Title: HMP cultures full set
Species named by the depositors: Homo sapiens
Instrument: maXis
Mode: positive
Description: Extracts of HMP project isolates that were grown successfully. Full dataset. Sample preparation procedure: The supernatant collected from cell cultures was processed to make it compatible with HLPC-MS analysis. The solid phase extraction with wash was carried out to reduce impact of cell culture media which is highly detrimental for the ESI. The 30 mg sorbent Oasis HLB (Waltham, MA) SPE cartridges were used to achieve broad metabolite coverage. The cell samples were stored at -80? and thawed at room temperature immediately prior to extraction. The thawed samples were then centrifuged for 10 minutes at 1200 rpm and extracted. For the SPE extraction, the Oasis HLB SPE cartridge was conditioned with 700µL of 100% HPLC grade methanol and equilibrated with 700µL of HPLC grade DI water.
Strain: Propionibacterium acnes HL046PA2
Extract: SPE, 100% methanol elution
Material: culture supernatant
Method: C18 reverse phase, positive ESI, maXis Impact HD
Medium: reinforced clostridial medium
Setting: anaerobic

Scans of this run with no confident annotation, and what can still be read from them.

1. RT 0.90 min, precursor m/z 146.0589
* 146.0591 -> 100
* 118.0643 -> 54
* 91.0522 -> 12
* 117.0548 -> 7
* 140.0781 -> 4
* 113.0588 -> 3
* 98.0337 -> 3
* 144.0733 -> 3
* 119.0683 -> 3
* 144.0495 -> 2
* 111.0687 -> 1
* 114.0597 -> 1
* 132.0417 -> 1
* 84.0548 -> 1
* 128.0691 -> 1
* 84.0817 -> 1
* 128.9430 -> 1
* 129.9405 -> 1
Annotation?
Ion formula probably C9H8NO+. This scan alone may not settle the call.
Peak assignments: 146.0591 precursor | 118.0643 C8H8N+

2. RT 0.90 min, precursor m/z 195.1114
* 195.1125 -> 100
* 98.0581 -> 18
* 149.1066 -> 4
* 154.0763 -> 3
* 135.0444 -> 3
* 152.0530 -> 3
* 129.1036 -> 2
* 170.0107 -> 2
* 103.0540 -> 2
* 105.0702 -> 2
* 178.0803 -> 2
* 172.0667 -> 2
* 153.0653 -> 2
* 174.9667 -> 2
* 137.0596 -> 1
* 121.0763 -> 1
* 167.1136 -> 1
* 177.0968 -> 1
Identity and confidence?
Composition C10H15N2O2+; not identified further. This scan alone may not settle the call.

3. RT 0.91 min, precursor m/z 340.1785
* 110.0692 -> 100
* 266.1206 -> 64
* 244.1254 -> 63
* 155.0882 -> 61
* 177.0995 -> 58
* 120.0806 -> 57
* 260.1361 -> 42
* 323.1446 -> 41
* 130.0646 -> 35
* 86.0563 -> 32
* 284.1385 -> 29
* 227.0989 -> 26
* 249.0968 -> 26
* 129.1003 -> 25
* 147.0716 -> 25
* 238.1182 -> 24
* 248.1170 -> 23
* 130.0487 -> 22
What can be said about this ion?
Ion formula probably C18H22N5O2+. This scan alone may not settle the call. Some main peaks are unassigned, so the spectrum may be mixed.

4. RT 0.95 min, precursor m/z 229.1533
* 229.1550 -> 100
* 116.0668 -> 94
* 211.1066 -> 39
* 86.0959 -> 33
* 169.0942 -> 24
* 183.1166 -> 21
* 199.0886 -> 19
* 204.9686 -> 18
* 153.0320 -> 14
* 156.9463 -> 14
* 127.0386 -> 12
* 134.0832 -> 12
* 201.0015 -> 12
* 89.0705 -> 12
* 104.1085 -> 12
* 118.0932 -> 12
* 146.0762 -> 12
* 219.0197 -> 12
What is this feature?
Composition C11H21N2O3+; not identified further. This scan alone may not settle the call. Some main peaks are unassigned, so the spectrum may be mixed.

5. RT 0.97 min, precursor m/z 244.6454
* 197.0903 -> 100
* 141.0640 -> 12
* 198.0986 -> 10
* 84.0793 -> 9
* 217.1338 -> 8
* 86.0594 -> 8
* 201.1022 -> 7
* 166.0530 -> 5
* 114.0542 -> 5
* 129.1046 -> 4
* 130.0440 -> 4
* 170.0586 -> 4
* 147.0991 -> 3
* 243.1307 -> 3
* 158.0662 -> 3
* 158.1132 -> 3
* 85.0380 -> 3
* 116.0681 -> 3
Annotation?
No annotation.

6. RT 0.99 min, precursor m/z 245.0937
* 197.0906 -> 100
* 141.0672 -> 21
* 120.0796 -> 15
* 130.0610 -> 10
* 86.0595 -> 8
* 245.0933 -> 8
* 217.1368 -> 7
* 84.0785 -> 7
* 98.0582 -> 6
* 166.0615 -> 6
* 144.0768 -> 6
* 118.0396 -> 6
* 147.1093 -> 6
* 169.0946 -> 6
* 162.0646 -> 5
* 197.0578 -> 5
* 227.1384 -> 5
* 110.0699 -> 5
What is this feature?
C10H17N2O3S+; most likely C10H16N2O3S as [M+H]+. No structure assigned. Likely class: Carboxylic acids and derivatives. This scan alone may not settle the call.
Peak assignments: 245.0933 precursor | 197.0906 C9H13N2O3+ | 120.0796 C8H10N+ | 86.0595 C4H8NO+
Structure candidates for C10H16N2O3S [M+H]+, most likely first: 0.35 CSCCC1NC(=O)C2CC(O)CN2C1=O | 0.05 CSCCC1N=C(O)C2CCC(O)N2C1=O (in silico) | 0.03 CSCCC1NC(=O)C2C(O)CCN2C1=O (in silico) | 0.57 other

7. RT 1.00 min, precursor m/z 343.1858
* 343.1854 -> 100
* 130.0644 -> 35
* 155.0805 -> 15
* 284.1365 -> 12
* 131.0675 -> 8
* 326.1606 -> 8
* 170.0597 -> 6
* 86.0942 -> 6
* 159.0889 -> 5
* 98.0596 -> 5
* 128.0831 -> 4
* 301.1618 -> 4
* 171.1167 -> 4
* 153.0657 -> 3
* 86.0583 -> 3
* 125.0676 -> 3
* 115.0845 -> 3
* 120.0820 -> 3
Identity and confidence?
C17H23N6O2+; most likely C17H22N6O2 as [M+H]+. No structure assigned. This scan alone may not settle the call.
Peak assignments: 343.1854 precursor | 326.1606 C17H20N5O2+ | 171.1167 C13H15+ | 170.0597 C11H8NO+ | 155.0805 C7H11N2O2+ | 153.0657 C7H9N2O2+ | 130.0644 C9H8N+ | 98.0596 C5H8NO+
Structure candidates for C17H22N6O2 [M+H]+, most likely first: 0.45 NC(N)=NCCCC1NC(=O)C(Cc2c[nH]c3ccccc23)NC1=O | 0.55 other

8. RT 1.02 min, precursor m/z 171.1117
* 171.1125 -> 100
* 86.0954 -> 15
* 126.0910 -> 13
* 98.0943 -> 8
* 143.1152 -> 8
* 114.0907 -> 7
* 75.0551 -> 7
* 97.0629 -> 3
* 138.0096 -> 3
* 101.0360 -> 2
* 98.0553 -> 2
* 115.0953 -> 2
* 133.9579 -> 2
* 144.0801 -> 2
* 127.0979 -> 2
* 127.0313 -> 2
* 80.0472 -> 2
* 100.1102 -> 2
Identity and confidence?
C8H15N2O2+; most likely C8H14N2O2 as [M+H]+. No structure assigned. Likely class: Carboxylic acids and derivatives. This scan alone may not settle the call.
Peak assignments: 171.1125 precursor | 126.0910 C7H12NO+ | 114.0907 C6H12NO+ | 86.0954 C5H12N+ | 75.0551 C2H7N2O+
Structure candidates for C8H14N2O2 [M+H]+, most likely first: 0.21 CCC(C)C1NC(=O)CNC1=O | 0.16 3-(2-methylpropyl)piperazine-2,5-dione, CC(C)CC1NC(=O)CNC1=O | 0.07 3,3-diethylpiperazine-2,5-dione, CCC1(CC)NC(=O)CNC1=O | 0.04 3-butylpiperazine-2,5-dione, CCCCC1NC(=O)CNC1=O | 0.52 other

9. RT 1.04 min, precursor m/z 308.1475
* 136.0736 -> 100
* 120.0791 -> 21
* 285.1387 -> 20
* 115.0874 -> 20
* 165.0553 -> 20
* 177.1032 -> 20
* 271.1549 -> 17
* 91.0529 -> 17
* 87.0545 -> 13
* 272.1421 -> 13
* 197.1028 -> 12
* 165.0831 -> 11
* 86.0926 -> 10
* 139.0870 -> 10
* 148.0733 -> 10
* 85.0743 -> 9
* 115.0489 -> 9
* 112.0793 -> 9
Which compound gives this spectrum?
C16H22NO5+; most likely C16H21NO5 as [M+H]+. No structure assigned. This scan alone may not settle the call.
Peak assignments: 197.1028 C10H15NO3+• | 165.0553 C9H9O3+ | 91.0529 C7H7+
Structure candidates for C16H21NO5 [M+H]+, most likely first: 0.31 3-(4-hydroxyphenyl)-2-(3-oxoheptanoylamino)propanoic acid, CCCCC(=O)CC(=O)NC(Cc1ccc(O)cc1)C(=O)O | 0.03 CC(=O)C(C(=O)NC(Cc1ccc(O)cc1)C(=O)O)C(C)C | 0.66 other

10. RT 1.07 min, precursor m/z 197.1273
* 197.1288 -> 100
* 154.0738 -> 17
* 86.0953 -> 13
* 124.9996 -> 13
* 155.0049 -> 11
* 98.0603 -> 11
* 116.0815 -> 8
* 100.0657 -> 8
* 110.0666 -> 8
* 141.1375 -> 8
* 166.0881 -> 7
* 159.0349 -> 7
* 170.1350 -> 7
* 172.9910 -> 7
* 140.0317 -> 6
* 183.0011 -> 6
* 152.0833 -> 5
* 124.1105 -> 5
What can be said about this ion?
Composition C10H17N2O2+; not identified further. This scan alone may not settle the call.

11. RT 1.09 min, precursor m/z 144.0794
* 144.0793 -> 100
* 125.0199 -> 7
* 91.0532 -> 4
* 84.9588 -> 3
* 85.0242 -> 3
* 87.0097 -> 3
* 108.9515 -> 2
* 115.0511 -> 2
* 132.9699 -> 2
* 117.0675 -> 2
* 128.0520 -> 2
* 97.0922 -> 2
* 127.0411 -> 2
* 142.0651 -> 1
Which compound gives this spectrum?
Precursor loses HCN to 117.0675. Fragments with one fitting formula: 142.0651 C10H8N+.

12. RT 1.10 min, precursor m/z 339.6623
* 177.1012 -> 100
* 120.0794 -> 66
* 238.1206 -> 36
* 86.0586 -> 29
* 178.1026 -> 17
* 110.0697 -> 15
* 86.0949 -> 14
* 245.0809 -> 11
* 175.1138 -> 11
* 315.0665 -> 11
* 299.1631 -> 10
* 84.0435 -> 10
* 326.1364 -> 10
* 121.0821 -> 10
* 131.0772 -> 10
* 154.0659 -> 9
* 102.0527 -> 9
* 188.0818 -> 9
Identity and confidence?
Fragments with one fitting formula: 86.0949 C5H12N+, 86.0586 C4H8NO+.

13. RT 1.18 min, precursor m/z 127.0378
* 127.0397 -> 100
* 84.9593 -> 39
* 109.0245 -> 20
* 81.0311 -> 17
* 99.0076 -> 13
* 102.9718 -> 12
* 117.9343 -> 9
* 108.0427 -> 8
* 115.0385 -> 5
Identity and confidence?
Ion formula probably C6H7O3+. This scan alone may not settle the call.

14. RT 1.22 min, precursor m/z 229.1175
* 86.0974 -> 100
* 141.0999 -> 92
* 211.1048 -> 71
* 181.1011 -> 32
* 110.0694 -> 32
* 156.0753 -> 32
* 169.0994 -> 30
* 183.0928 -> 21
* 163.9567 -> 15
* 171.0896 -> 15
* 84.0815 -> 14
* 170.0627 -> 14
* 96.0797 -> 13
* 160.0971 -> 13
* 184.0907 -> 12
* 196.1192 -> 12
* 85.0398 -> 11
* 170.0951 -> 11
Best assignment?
Composition C10H17N2O4+; not identified further. This scan alone may not settle the call.

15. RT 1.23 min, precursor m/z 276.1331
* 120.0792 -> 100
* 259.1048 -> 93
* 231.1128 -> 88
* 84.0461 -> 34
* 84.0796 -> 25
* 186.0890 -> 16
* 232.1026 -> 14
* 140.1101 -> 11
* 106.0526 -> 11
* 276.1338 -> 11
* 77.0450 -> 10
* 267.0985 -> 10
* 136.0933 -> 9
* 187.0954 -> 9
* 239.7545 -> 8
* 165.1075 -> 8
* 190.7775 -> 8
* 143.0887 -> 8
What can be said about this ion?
C14H18N3O3+; most likely C14H17N3O3 as [M+H]+. No structure assigned. This scan alone may not settle the call.
Peak assignments: 276.1338 precursor | 231.1128 C13H15N2O2+ | 120.0792 C8H10N+ | 106.0526 C6H6N2+• | 84.0796 C5H10N+
